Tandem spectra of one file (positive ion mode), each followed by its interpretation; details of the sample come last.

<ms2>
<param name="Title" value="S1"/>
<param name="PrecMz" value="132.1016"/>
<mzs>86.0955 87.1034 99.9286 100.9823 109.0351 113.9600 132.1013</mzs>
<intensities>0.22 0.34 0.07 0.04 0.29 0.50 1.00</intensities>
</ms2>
Likely formula C6H13NO2 ([M+H]+, ion C6H14NO2+). Elutes at 2.3 min.

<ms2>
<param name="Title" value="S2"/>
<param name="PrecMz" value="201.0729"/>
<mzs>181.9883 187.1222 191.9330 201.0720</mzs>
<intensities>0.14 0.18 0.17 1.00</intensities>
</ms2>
Reads as inorganic or metal-containing ion. This scan alone may not settle the call. Elutes at 2.5 min.

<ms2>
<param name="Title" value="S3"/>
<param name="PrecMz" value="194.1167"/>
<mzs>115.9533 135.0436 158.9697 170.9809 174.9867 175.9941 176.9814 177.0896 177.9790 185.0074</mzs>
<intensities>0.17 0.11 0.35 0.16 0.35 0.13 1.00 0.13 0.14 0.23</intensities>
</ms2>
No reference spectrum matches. No confident formula. Mass differences fit NH3 to 177.0896, C3H9N to 135.0436. Elutes at 2.6 min.

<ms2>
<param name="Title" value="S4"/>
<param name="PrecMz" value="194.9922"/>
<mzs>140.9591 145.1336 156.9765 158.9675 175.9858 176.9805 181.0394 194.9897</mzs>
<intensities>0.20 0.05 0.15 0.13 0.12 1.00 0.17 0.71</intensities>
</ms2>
Ion formula probably C6H4NaO6+. This scan alone may not settle the call. Elutes at 2.6 min.
Ranked candidates for C6H4O6 [M+Na]+: Tetrahydroxyquinone, O=C1C(O)=C(O)C(=O)C(O)=C1O (0.14); 3,5-dihydroxy-4-oxo-4H-pyran-2-carboxylic acid, O=C(O)c1occ(O)c(=O)c1O (0.05); 4,5-dihydroxy-6-oxopyran-3-carboxylic acid, O=C(O)c1coc(=O)c(O)c1O (0.03); none of these (0.78)

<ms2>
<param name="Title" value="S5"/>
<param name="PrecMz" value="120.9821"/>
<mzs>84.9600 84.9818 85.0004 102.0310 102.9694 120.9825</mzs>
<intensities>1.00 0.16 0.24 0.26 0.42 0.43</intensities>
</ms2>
Reads as inorganic or metal-containing ion. This scan alone may not settle the call. Elutes at 2.6 min.

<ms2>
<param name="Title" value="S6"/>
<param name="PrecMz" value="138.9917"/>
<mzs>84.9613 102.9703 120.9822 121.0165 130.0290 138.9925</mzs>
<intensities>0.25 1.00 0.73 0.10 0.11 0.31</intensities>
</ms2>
Reads as inorganic or metal-containing ion. Elutes at 2.6 min.

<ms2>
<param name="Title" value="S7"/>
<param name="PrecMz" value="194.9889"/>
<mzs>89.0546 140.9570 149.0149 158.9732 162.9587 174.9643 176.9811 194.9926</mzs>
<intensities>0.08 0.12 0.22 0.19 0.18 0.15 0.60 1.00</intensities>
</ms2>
Ion formula probably C6H4NaO6+. Elutes at 2.6 min.

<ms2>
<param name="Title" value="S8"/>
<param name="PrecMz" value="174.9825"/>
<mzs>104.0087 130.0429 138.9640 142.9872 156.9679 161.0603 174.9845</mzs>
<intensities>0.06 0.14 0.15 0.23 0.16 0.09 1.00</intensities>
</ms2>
Reads as inorganic or metal-containing ion. This scan alone may not settle the call. Elutes at 2.7 min.

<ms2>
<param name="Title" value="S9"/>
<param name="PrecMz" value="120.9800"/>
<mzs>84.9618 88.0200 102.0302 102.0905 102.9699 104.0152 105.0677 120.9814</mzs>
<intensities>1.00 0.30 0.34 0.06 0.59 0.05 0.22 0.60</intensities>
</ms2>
Reads as inorganic or metal-containing ion. This scan alone may not settle the call. Elutes at 2.7 min.

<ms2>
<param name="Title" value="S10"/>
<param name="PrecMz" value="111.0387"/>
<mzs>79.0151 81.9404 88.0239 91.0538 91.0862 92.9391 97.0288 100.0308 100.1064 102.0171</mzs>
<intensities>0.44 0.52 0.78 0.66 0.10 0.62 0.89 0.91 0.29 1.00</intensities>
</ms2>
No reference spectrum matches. No confident formula. Elutes at 2.7 min.

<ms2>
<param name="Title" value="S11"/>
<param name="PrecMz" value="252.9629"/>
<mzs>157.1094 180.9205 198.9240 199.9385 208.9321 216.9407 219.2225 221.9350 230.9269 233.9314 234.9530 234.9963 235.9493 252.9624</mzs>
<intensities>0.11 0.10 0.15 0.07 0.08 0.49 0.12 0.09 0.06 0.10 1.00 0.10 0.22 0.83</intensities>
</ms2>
Reads as inorganic or metal-containing ion. Elutes at 2.7 min.

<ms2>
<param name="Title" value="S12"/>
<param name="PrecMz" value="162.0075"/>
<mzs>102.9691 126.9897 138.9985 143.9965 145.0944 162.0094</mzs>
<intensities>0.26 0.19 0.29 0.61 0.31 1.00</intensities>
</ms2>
Reads as inorganic or metal-containing ion. This scan alone may not settle the call. Elutes at 2.7 min.

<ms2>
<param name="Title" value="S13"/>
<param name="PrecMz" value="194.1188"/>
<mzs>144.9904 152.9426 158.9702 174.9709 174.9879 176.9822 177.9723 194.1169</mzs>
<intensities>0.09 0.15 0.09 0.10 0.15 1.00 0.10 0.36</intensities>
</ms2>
Reads as inorganic or metal-containing ion. Elutes at 2.8 min.

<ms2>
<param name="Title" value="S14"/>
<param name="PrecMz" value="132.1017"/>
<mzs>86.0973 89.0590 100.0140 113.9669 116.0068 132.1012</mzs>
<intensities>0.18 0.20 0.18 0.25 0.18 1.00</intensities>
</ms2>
Likely formula C6H13NO2 ([M+H]+, ion C6H14NO2+). Elutes at 2.9 min.

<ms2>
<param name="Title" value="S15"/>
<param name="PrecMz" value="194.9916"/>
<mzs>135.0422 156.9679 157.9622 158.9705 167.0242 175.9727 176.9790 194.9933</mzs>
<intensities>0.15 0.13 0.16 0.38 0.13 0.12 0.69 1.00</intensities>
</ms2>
Reads as inorganic or metal-containing ion. Elutes at 3.0 min.

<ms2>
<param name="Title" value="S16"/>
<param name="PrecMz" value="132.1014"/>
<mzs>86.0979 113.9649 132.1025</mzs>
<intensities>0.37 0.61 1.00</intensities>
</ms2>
Likely formula C6H13NO2 ([M+H]+, ion C6H14NO2+). Elutes at 3.2 min.

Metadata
MS platform: maXis
Run type: blank
Method: C18 reverse phase, ESI positive, maXis
Title: Shiseido skin samples
